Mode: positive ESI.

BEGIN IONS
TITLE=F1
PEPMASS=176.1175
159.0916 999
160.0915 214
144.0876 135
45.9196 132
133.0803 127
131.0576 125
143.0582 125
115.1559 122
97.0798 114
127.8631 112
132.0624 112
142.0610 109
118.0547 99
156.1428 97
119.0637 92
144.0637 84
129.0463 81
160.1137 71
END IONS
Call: Ion formula probably C10H14N3+. Some main peaks are unassigned, so the spectrum may be mixed. Eluted at 0.4 min.

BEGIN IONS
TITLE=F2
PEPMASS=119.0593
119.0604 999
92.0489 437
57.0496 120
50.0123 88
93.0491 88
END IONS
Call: Likely formula C7H6N2 ([M+H]+, ion C7H7N2+). Confidence 0.89. Eluted at 2.6 min.
Peak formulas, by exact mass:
  119.0604: C7H7N2+ (precursor)
  92.0489: C6H6N+ loss of HCN
Possible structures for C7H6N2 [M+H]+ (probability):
  16% Indazole, c1ccc2[nH]ncc2c1
  3% 2-pyridin-2-ylethenimine, N=C=Cc1ccccn1
  81% none of these

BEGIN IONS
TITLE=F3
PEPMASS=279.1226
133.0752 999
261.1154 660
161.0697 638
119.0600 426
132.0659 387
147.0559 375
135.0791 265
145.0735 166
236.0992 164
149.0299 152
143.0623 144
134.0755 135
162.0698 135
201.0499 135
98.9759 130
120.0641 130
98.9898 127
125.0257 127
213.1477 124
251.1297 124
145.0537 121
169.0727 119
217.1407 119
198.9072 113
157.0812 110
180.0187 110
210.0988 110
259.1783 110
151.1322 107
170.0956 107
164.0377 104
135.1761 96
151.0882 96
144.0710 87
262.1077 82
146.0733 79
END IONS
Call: Neutral losses: H2O to 261.1154, CO to 251.1297. No confident formula. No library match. Eluted at 2.7 min.

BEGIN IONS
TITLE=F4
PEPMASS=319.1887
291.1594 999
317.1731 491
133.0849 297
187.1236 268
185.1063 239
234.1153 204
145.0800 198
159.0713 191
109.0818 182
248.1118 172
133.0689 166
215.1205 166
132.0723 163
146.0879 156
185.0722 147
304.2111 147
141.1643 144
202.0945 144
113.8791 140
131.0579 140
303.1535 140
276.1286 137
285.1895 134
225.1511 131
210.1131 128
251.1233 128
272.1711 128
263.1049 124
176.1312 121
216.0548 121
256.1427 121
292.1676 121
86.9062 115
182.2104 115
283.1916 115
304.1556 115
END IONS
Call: Neutral losses: C2H4 to 291.1594. By mass alone: 141.1643 C10H21+. No confident formula. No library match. Eluted at 2.9 min.

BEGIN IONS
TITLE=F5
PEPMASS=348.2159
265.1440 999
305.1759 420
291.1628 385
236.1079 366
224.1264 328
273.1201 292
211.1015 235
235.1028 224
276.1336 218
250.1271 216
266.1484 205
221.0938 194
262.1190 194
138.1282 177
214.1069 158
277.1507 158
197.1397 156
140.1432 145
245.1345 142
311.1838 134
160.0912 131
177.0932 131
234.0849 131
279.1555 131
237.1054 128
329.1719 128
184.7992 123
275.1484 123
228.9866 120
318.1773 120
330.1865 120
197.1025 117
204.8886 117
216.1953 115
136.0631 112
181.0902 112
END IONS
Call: Formula candidates: C20H30NO4+ (score 0.59, explains 62%). Assuming C20H30NO4+: fragment formulas: 305.1759 C18H25O4+, 265.1440 C15H21O4+, 245.1345 C19H17+, 224.1264 C12H18NO3+, 216.1953 C12H26NO2+, 214.1069 C10H16NO4+. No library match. Eluted at 2.9 min.

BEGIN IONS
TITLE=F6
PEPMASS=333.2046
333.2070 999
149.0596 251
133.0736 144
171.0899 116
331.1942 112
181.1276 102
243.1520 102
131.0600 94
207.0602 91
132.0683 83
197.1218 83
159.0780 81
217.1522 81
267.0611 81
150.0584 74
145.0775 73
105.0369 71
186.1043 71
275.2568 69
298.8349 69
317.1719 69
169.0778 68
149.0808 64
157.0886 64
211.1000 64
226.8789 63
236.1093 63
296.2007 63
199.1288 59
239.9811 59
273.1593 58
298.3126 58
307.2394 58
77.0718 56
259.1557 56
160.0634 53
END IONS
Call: Ion formula probably C21H25N4+. Eluted at 3.1 min.

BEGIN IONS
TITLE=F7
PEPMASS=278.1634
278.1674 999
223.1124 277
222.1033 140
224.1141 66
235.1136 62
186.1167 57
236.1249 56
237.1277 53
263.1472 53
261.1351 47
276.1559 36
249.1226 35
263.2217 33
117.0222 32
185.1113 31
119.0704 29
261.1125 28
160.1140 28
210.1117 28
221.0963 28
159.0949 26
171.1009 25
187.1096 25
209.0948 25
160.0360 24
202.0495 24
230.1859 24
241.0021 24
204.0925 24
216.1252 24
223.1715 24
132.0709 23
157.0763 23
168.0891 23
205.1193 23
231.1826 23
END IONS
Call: Neutral losses: C4H8 to 222.1033. Formula candidates: C18H20N3+ (score 0.87, explains 38%). If right, neutral C18H19N3, [M+H]+. Assuming C18H20N3+: peaks explained: 222.1033 C14H12N3+, 160.1140 C11H14N+, 157.0763 C10H9N2+. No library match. Eluted at 3.8 min.

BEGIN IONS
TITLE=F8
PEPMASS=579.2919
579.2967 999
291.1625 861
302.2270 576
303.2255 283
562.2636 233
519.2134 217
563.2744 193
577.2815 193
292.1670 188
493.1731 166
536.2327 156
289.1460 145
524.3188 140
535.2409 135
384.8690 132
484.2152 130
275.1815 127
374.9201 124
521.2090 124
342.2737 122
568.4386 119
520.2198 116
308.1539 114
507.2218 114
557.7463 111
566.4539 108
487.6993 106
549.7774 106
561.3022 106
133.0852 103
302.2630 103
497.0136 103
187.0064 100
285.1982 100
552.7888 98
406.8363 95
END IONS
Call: Neutral losses: NH3 to 562.2636, C3H9N to 520.2198. No confident formula. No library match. Eluted at 3.8 min.

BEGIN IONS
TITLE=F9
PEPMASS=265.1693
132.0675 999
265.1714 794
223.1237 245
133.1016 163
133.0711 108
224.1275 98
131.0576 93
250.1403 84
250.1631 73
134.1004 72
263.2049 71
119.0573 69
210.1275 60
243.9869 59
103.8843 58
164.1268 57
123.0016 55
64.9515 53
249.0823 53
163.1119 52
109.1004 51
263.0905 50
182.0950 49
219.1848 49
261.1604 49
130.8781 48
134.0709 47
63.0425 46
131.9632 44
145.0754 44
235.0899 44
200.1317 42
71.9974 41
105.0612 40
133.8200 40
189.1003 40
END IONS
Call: Ion formula probably C18H21N2+. Confidence 0.62. Eluted at 4.5 min.
Peak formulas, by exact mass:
  265.1714: C18H21N2+ (precursor)
  223.1237: C15H15N2+ loss of C3H6
  210.1275: C15H16N+ loss of C3H5N
  182.0950: C13H12N+ loss of C5H9N
  145.0754: C9H9N2+ loss of C9H12
  133.1016: C10H13+ loss of C8H8N2
  109.1004: C8H13+ loss of C10H8N2
Possible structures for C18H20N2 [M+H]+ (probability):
  6% 2-[2-(3-propan-2-ylphenyl)ethyl]-1H-benzimidazole, CC(C)c1cccc(CCc2nc3ccccc3[nH]2)c1
  4% 2-(5-phenylpentyl)-1H-benzimidazole, c1ccc(CCCCCc2nc3ccccc3[nH]2)cc1
  90% none of these

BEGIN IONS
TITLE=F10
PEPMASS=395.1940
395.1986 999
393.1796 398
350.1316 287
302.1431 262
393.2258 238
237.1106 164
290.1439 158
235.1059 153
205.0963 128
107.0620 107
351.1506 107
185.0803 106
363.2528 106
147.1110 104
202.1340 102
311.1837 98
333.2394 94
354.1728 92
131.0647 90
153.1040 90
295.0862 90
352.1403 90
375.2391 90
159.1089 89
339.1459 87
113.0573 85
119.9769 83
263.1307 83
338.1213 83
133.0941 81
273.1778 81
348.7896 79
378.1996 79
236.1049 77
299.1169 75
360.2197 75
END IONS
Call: By mass alone: 153.1040 C8H13N2O+, 147.1110 C6H15N2O2+. No confident formula. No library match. Eluted at 4.5 min.

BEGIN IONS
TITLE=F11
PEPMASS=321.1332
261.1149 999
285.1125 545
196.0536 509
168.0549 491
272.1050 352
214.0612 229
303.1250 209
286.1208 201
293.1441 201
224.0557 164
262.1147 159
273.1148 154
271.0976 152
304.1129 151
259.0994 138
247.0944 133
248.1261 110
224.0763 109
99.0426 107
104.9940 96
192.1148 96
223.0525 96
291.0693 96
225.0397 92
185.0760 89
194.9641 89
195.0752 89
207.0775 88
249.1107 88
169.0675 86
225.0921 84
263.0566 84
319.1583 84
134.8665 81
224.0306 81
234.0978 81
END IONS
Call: Neutral losses: H2O to 303.1250, 2 H2O to 285.1125, C2H4O2 to 261.1149. No confident formula. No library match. Eluted at 4.5 min.

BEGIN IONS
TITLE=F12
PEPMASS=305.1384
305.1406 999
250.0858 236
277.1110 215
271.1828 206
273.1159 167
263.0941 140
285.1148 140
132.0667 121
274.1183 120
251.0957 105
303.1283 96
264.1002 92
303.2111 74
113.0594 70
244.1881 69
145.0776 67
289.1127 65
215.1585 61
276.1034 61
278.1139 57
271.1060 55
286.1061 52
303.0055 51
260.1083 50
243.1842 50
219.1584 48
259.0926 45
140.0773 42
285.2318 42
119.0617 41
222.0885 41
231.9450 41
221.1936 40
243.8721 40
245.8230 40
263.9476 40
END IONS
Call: Neutral losses: C2H4 to 277.1110, CH4O to 273.1159, C3H6 to 263.0941. No confident formula. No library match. Eluted at 4.6 min.

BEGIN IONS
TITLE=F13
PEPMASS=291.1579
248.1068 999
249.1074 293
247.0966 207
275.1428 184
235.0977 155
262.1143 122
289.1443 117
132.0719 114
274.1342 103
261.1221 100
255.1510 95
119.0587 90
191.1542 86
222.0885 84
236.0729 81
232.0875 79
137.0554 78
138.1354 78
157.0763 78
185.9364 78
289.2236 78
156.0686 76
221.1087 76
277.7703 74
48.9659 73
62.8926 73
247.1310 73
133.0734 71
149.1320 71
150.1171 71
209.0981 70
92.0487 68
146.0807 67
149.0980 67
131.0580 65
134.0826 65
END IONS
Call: Neutral losses: NH3 to 274.1342, C4H8 to 235.0977. Formula candidates: C18H19N4+ (score 0.56, explains 56%). If right, neutral C18H18N4, [M+H]+. Assuming C18H19N4+: peaks explained: 274.1342 C18H16N3+, 247.0966 C15H11N4+, 235.0977 C14H11N4+, 232.0875 C15H10N3+, 221.1087 C15H13N2+, 157.0763 C10H9N2+, 119.0587 C7H7N2+, 92.0487 C6H6N+. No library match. Eluted at 4.8 min.

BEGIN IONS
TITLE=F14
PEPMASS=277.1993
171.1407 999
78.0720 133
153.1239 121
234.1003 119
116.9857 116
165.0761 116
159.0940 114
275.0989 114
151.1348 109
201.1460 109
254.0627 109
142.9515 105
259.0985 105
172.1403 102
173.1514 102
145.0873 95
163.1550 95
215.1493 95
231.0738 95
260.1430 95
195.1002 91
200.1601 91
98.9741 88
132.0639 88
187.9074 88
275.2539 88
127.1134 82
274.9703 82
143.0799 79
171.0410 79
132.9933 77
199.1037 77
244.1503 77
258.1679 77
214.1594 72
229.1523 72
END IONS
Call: By mass alone: 163.1550 C6H19N4O+, 127.1134 C8H15O+. No confident formula. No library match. Eluted at 5.6 min.

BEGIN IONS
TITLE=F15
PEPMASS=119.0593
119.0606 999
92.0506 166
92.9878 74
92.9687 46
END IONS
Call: Likely formula C7H6N2 ([M+H]+, ion C7H7N2+). Confidence 0.89. Eluted at 6.8 min.
Peak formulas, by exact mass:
  119.0606: C7H7N2+ (precursor)
  92.0506: C6H6N+ loss of HCN
Possible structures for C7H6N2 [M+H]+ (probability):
  13% Indazole, c1ccc2[nH]ncc2c1
  8% Pyrrolo[1,2-a]pyrazine, c1cc2cnccn2c1
  79% none of these

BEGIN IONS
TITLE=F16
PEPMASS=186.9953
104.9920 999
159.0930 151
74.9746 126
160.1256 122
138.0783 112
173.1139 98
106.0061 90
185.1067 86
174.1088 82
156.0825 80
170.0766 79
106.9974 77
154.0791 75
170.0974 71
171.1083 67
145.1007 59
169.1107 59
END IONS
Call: Ion formula probably C10H4O2P+. Possibly formed in the source. Some main peaks are unassigned, so the spectrum may be mixed. Eluted at 10.6 min.

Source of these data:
Instrument: impact
Extract: carbon solid-phase filter
Material: sea surface water
Method: injection 20 uL
Title: CAICE CARB C18 Aerosol Headspace Samples Maxis Impact LCMS Runs
